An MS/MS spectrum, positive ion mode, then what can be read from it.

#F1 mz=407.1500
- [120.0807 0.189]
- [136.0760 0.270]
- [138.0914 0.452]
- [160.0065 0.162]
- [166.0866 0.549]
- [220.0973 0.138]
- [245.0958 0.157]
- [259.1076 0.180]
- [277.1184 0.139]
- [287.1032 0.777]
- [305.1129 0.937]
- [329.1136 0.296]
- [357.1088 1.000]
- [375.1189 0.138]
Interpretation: Precursor loses C6H10O5 to 245.0958. Fragments with one fitting formula: 138.0914 C8H12NO+, 136.0760 C8H10NO+, 120.0807 C8H10N+. Often a marker: 136.0760 (tyrosine immonium), 120.0807 (phenylalanine immonium); isomers are possible. Observed at 2.5 min.

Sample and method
Source: Cucumis melo
MS platform: Q Exactive
Material: leaf 6
Treatment: Pseudomonas 3610
Dataset: bacterized plants
Accession: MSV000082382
